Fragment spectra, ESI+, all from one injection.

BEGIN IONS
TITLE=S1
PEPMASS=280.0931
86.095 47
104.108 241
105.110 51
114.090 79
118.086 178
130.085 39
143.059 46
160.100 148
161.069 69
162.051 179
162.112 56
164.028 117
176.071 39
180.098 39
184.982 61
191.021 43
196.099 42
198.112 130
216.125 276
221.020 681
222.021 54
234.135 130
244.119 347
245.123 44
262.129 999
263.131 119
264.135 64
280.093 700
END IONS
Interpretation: Ion formula C8H20NNaO6P+; adduct and structure open. A better scan would help confirm this. Eluted at 0.3 min.

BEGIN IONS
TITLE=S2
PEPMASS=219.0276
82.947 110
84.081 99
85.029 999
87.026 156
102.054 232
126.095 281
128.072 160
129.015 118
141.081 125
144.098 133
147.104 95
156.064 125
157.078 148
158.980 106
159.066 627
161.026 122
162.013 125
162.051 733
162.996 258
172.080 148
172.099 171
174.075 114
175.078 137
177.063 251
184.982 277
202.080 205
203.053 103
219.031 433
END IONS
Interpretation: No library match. Formula: undetermined. Low-mass fragments fit 85.029 C4H5O2+. Eluted at 0.3 min.

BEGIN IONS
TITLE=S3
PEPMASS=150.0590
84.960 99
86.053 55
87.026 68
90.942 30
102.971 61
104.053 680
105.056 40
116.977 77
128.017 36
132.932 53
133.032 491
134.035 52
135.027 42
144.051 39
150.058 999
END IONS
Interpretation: [M+H]+ of C5H11NO2S, probably Methionine, CSCCC(N)C(=O)O. Class: Carboxylic acids and derivatives. A better scan would help confirm this. Confidence 0.81. Eluted at 0.4 min.
Structure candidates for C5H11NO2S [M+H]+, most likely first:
- Methionine, CSCCC(N)C(=O)O: 0.81
- not listed: 0.19

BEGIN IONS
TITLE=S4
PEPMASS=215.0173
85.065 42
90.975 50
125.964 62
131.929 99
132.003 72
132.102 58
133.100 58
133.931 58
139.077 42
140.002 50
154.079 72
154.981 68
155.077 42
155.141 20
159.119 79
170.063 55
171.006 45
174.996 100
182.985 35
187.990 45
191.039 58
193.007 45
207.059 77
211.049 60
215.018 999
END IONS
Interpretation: Tentative composition C6H8NaO7+. A better scan would help confirm this. Eluted at 0.4 min.

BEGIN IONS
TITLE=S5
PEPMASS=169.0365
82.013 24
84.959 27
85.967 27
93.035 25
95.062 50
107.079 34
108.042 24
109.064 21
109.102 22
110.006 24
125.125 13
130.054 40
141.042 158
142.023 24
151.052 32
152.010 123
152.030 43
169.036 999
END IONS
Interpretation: [M+H]+ of C5H4N4O3, probably Uric acid, O=c1[nH]c(=O)c2[nH]c(O)nc2[nH]1. Eluted at 0.4 min.

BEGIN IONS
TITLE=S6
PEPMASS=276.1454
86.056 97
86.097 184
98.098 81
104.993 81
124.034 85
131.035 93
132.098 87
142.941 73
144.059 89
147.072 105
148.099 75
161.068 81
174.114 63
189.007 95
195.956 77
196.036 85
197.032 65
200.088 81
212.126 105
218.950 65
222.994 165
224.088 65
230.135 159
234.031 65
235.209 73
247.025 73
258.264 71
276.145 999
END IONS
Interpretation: Tentative composition C12H22NO6+. A better scan would help confirm this. Eluted at 0.5 min.

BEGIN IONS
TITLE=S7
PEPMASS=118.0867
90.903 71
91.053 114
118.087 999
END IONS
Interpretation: Tentative composition C5H12NO2+. Eluted at 0.5 min.

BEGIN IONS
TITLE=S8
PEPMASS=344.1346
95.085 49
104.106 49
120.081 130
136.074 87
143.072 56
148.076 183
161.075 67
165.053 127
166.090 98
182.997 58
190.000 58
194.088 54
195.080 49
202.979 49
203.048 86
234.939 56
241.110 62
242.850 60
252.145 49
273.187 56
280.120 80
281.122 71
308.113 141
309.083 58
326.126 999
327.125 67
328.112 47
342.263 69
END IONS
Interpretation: Tentative composition C15H22NO8+. Confidence 0.89. Eluted at 0.6 min.

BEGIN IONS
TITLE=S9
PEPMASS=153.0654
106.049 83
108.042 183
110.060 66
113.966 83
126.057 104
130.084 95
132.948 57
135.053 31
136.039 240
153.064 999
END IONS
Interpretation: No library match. Formula: undetermined. Mass differences fit NH3 to 136.039, HNCO to 110.060. Eluted at 0.6 min.

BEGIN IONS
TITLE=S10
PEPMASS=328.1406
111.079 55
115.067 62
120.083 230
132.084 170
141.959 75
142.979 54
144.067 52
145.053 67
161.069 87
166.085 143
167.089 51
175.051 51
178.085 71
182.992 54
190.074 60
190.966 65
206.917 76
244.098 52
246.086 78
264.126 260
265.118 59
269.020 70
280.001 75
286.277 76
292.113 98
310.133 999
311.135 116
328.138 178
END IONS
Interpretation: Ion formula C15H22NO7+; adduct and structure open. A better scan would help confirm this. Eluted at 0.7 min.

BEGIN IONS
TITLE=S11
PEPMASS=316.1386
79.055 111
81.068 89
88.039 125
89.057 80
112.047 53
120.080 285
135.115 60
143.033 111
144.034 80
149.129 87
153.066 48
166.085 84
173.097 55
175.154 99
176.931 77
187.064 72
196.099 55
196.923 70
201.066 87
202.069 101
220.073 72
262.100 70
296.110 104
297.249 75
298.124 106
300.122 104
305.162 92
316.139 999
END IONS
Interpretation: Ion formula C12H23NNaO7+; adduct and structure open. This ion alone may not settle the call. Eluted at 0.7 min.

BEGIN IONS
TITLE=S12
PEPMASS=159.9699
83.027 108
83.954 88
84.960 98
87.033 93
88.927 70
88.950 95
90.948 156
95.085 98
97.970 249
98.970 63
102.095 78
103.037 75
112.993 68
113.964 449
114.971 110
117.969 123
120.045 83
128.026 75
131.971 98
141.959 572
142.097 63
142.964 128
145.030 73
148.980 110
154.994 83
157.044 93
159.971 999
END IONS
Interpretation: Tentative composition C4H2NO4S+. Eluted at 0.7 min.

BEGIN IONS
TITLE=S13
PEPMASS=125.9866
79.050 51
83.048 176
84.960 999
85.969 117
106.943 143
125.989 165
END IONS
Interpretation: Probably not a sample metabolite as such: calcium adduct ion, CaC3H4NO2+. A better scan would help confirm this. Confidence 0.78. Eluted at 0.7 min.

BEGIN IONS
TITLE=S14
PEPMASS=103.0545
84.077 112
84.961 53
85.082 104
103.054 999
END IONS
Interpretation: Tentative composition C8H7+. A better scan would help confirm this. Eluted at 0.8 min.

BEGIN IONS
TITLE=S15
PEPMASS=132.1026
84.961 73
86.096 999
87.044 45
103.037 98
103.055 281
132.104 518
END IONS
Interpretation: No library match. Ranked ion formulas (unconfirmed): C6H14NO2+ 0.43. Mass differences fit CH2O2 to 86.096. Low-mass fragments fit 86.096 C5H12N+. Eluted at 0.9 min.

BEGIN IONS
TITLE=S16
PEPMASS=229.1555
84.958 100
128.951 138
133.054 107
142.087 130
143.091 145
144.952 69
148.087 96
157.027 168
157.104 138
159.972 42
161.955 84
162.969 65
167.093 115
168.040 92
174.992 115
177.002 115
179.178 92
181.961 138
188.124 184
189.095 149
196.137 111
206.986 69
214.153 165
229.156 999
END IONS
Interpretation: Ion formula C11H21N2O3+; adduct and structure open. A better scan would help confirm this. Much of the strong signal is not assigned to this ion. Eluted at 0.9 min.

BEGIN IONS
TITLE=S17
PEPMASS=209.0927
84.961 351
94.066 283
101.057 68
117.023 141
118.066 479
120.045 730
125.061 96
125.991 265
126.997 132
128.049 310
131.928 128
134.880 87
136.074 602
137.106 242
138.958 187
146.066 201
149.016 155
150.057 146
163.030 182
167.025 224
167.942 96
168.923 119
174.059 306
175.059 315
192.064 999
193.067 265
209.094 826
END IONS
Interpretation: Ion formula C10H13N2O3+; adduct and structure open. Eluted at 0.9 min.

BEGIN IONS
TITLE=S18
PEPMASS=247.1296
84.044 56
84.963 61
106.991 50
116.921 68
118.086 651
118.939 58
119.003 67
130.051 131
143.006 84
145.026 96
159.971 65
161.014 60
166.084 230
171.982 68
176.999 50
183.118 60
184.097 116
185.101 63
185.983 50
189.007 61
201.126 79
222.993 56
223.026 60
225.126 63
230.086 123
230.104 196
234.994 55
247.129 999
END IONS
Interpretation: Peaks explained: 230.104 C10H16NO5+, 130.051 C5H8NO3+, 118.086 C5H12NO2+. C10H19N2O5+; most likely C10H18N2O5 as [M+H]+. No structure assigned. Class: Carboxylic acids and derivatives. Confidence 0.88. Eluted at 1.1 min.
Structure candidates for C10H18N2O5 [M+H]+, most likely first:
- gamma-glutamylvaline, CC(C)C(NC(=O)CCC(N)C(=O)O)C(=O)O: 0.30
- 2-amino-5-[[(1S)-1-carboxybutyl]amino]-5-oxopentanoic acid, CCCC(NC(=O)CCC(N)C(=O)O)C(=O)O: 0.24
- 2-amino-5-(5-aminopentanoyloxy)-5-oxopentanoic acid, NCCCCC(=O)OC(=O)CCC(N)C(=O)O: 0.04
- not listed: 0.42

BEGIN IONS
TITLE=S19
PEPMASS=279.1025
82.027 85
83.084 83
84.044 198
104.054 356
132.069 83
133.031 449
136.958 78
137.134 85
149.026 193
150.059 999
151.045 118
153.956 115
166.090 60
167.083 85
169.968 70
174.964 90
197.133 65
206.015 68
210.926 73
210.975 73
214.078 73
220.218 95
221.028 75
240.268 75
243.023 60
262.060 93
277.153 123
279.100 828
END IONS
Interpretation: Fragments: 150.059 C5H12NO2S+, 84.044 C4H6NO+. Tentatively gamma-Glutamylmethionine, CSCCC(NC(=O)CCC(N)C(=O)O)C(=O)O or a related isomer (C10H18N2O5S, [M+H]+). Class: Carboxylic acids and derivatives. Confidence 0.58. Eluted at 1.1 min.
Structure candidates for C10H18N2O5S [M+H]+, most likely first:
- gamma-Glutamylmethionine, CSCCC(NC(=O)CCC(N)C(=O)O)C(=O)O: 0.22
- not listed: 0.78

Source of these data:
Source: Homo sapiens
Instrument: maXis 4G
Preparation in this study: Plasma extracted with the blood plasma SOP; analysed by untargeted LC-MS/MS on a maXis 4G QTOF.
Material: blood plasma
Clinical group: healthy
Dataset: Nobel twin study blood plasma
Keywords: blood, serum, twins, NAFLD, Cirrhosis
